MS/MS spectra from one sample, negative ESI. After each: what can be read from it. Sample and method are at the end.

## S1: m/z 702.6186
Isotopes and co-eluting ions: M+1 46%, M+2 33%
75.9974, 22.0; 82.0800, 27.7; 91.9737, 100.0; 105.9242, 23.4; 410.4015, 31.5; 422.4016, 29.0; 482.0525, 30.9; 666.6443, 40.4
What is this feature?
Ion formula C42H85ClNO4-; adduct and structure open. Another ion of the same compound would help confirm this. Some main peaks are unassigned, so the spectrum may be mixed. RT = 1040 s Energy setting: 27.5.

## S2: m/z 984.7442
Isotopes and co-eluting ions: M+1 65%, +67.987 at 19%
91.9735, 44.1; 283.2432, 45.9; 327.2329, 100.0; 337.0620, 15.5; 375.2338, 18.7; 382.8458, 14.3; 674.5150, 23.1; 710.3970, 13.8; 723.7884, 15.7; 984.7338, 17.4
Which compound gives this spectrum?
Likely formula C59H104NO8P ([M-H]-, ion C59H103NO8P-). Class: Glycerophospholipids. This scan alone may not settle the call. RT = 1040 s Energy setting: 27.5.
Peaks: 283.2432 = C21H31- | 337.0620 = C19H14O4P-
Ranked candidates for C59H104NO8P [M-H]-: 0.25 CCC=CCC=CCC=CCC=CCC=CCC=CCCC(=O)OC(COC=CCCCCCCCCCCCCCC)COP(=O)(O)OCCNC(=O)CCCCCCCCCCCCCCC | 0.14 CCC=CCC=CCC=CCC=CCC=CCC=CCCC(=O)OC(COC=CCCCCCCCCCCCCCCCC)COP(=O)(O)OCCNC(=O)CCCCCCCCCCCCC | 0.61 other

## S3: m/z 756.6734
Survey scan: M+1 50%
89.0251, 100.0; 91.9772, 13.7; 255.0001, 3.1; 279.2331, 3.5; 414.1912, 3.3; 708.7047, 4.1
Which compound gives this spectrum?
A weak lead: Cer 43:0;O4, C43H87NO5, [M+CH3COO]-. RT = 1040 s Energy setting: 27.5.
Peaks: 89.0251 = C3H5O3-

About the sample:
Sample origin: Mus musculus
Instrument: Thermo Q Exactive Orbitrap
Sample: treatment: vehicle; material: blood plasma; medium: linoleic acid-enriched diet; diet: LA; chromatography: Reversed phase; Thermo Acclaim C30 (150 x 2.1mm,3um); sample source: Plasma
Title: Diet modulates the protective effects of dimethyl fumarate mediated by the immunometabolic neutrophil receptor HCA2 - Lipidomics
